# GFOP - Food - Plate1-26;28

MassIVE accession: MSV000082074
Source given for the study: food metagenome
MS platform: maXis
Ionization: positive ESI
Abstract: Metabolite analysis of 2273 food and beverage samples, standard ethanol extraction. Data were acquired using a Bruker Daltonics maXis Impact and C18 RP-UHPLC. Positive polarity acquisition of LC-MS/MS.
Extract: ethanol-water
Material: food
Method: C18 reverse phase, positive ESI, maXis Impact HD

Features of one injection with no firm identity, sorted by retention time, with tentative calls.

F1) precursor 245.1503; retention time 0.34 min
245.149 100 C11H21N2O4+ precursor
114.055 15 C5H8NO2+ (loss of C6H13NO2)
112.051 13
140.071 11 C7H10NO2+ (loss of C4H11NO2)
100.075 9 C5H10NO+ (loss of C6H11NO3)
70.066 8 C4H8N+ (loss of C7H13NO4)
116.069 6
158.081 6 C7H12NO3+ (loss of C4H9NO)
113.033 2
97.028 2 C5H5O2+ (loss of C6H16N2O2)
84.045 2 C4H6NO+ (loss of C7H15NO3)
130.050 2 C5H8NO3+ (loss of C6H13NO)
215.134 2
137.046 2
180.068 2
124.075 2
146.997 1
139.090 1
112.077 1 C6H10NO+ (loss of C5H11NO3)
134.057 1
88.073 1
186.079 1
128.985 1
Ion C11H21N2O4+, likely [M]+ of C11H21N2O4; structure open. Likely class: Carboxylic acids and derivatives.
Possible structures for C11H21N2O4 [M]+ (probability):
  C[N+](C)(C)C(CO)C(=O)N1CCCC1C(=O)O (in silico) (0.18)
  none of these (0.82)

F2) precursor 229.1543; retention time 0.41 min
142.086 100 C7H12NO2+ (loss of C4H9NO)
229.155 93 C11H21N2O3+ precursor
70.066 11 C4H8N+ (loss of C7H13NO3)
114.055 11 C5H8NO2+ (loss of C6H13NO)
143.091 7
124.075 6
[M]+ of C11H21N2O3; best candidate, uncertain: Tmap, CC(C(=O)N1CCCC1C(=O)[O-])[N+](C)(C)C.
Possible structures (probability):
  Tmap, CC(C(=O)N1CCCC1C(=O)[O-])[N+](C)(C)C as [M]+ (0.69)
  C[N+](C)(C)CCC(=O)N1CCCC1C(=O)O as [M]+ (in silico) (0.03)
  none of these (0.28)

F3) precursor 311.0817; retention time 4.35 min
156.077 100 C6H10N3O2+ (loss of C6H5NO2S)
156.011 36 C6H6NO2S+ (loss of C6H9N3O2)
108.046 30 C6H6NO+
311.080 22 C12H15N4O4S+ precursor
245.103 14 C12H13N4O2+ (loss of H2O2S)
218.024 11 C6H8N3O4S+ (loss of C6H7N)
155.067 10
92.051 10
154.062 8 C6H8N3O2+ (loss of C6H7NO2S)
173.058 6
127.051 5 C5H7N2O2+ (loss of C7H8N2O2S)
230.074 5
149.014 5
Likely Sulfadimethoxine, COc1cc(NS(=O)(=O)c2ccc(N)cc2)nc(OC)n1 (C12H14N4O4S, [M+H]+).
Possible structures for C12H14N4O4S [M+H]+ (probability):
  Sulfadimethoxine, COc1cc(NS(=O)(=O)c2ccc(N)cc2)nc(OC)n1 (0.78)
  sulphamoprine, COc1cc(OC)nc(NS(=O)(=O)c2ccc(N)cc2)n1 (0.09)
  Sulfadoxine, COc1ncnc(NS(=O)(=O)c2ccc(N)cc2)c1OC (0.05)
  none of these (0.08)

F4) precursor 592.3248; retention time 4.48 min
409.256 100 C21H38NaO6+ (loss of C5H14NO4P)
533.245 51
592.319 32 C26H52NNaO10P+ precursor
184.074 28
410.261 26
534.253 17
146.982 6 C2H5NaO4P+
Tentatively the lipid LPC 18:1;O3 (C26H52NO10P, [M+Na]+). Another ion of the same compound would help confirm this.

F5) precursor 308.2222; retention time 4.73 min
308.223 100 C18H30NO3+ precursor
290.213 74 C18H28NO2+ (loss of H2O)
262.219 14
179.130 12
291.216 10
122.058 4
136.078 4
192.138 4
Ion C18H30NO3+, likely [M+H]+ of C18H29NO3; structure open. This scan alone may not settle the call.

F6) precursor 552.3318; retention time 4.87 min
184.073 100
534.316 15
104.107 11 C5H14NO+
125.000 7 C2H6O4P+
391.250 6 C23H35O5+ (loss of C3H16NO4P)
516.278 5
185.078 4
255.158 4 C14H23O4+
393.262 4
Tentatively the lipid LPC 18:2;O2 (C26H50NO9P, [M+H]+).

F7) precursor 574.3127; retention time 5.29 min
515.237 100 C23H41NaO9P+ (loss of C3H9N)
391.247 94
184.074 40
516.243 32
392.245 22
574.313 19 C26H50NNaO9P+ precursor
104.106 15 C5H14NO+
146.981 14 C3HNO6+•
86.097 5 C5H12N+
517.238 4
Tentatively the lipid PC 18:1;O (C26H50NO9P, [M+Na]+).

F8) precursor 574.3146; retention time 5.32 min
515.239 100 C23H41NaO9P+ (loss of C3H9N)
391.246 57 C21H36NaO5+ (loss of C5H14NO4P)
184.075 30
104.107 20 C5H14NO+
516.243 20
574.310 19 C26H50NNaO9P+ precursor
392.250 16
146.981 7
517.252 7 C23H43NaO9P+ (loss of C3H7N)
Tentatively the lipid PC 18:1;O (C26H50NO9P, [M+Na]+).

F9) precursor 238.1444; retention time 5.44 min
178.123 100 C11H16NO+ (loss of C2H4O2)
136.111 29
148.076 20 C9H10NO+ (loss of C4H10O2)
179.125 13
109.065 10 C7H9O+ (loss of C6H11NO2)
150.129 9 C10H16N+ (loss of C3H4O3)
238.145 8 C13H20NO3+ precursor
107.073 7
121.089 7
137.099 6
149.085 6
178.088 5
136.077 4 C8H10NO+ (loss of C5H10O2)
Ion C13H20NO3+, likely [M+H]+ of C13H19NO3; structure open.

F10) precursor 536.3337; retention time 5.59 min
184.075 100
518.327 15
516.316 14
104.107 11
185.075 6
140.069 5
The ion is C26H51NO8P+. This scan alone may not settle the call.

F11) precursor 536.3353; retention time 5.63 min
184.074 100
104.107 16 C5H14NO+
518.327 15 C26H49NO7P+ (loss of H2O)
185.076 7
124.999 4
Probably PC 18:1, C26H50NO8P, as [M+H]+.

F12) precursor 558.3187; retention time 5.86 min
499.245 100 C23H41NaO8P+ (loss of C3H9N)
184.074 88
497.228 56
104.108 38 C5H14NO+
500.248 27
146.982 26 C2H5NaO4P+
542.325 26
375.248 17
373.236 17
498.232 16
558.319 16 C26H50NNaO8P+ precursor
86.098 12 C5H12N+
501.258 7 C23H43NaO8P+ (loss of C3H7N)
543.326 7
374.242 7
335.260 5 C21H35O3+
556.305 5
377.263 4
185.074 4
Ion C26H50NNaO8P+, likely [M+Na]+ of C26H50NO8P; structure open. Likely class: Glycerophospholipids.

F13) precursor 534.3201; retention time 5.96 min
184.074 100
534.321 18 C26H49NO8P+ precursor
104.108 14 C5H14NO+
185.077 6
125.000 4 C2H6O4P+
Tentatively the lipid PC 18:2 (C26H48NO8P, [M+H]+).

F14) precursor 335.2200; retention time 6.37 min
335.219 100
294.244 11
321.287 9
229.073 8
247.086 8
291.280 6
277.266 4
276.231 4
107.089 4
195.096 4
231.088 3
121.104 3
The ion is C18H32NaO4+. This scan alone may not settle the call.

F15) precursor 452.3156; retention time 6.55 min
184.073 100
104.107 48 C5H14NO+
452.314 45 C22H47NO6P+ precursor
125.001 36 C2H6O4P+
181.025 22
311.259 18 C19H35O3+ (loss of C3H12NO3P)
86.097 18 C5H12N+
240.099 17 C8H19NO5P+
312.261 8
185.075 6
166.062 5 C5H13NO3P+
Ion C22H47NO6P+, likely [M+H]+ of C22H46NO6P; structure open.

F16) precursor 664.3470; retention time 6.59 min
361.276 100 C23H37O3+
622.031 44
362.278 27
220.038 19 C7H11NO5P+
188.093 9 C8H14NO4+
203.180 5 C15H23+
580.303 5 C30H47NO8P+ (loss of CH8O4)
623.032 4
129.054 4 C6H9O3+
Ion C31H55NO12P+, likely [M+H]+ of C31H54NO12P; structure open.
Possible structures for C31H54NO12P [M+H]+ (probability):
  CCCCCC=CCC=CCC=CCC=CCCCC(=O)OC(CO)COP(=O)(O)OCCNCC1(O)OCC(O)C(O)C1O (in silico) (0.15)
  CCCCCC=CCC=CCC=CCC=CCCCC(=O)OCC(O)COP(=O)(O)OCCNCC1(O)OCC(O)C(O)C1O (in silico) (0.06)
  none of these (0.79)

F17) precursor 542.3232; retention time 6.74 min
184.074 100
146.982 26 C2H5NaO4P+
337.275 20 C21H37O3+
483.249 20 C23H41NaO7P+ (loss of C3H9N)
542.322 8 C26H50NNaO7P+ precursor
484.253 6
338.279 5
185.077 5
125.000 4
Tentative composition C26H50NNaO7P+.

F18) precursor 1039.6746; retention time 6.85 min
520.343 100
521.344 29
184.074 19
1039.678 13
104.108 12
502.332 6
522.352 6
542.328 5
Tentative composition C52H101N2O14P2+. Much of the strong signal is not assigned to this ion.

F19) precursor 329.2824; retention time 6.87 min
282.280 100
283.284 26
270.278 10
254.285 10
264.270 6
Candidate ion formulas, none certain: C18H37N2O3+ (63% of fragment height).
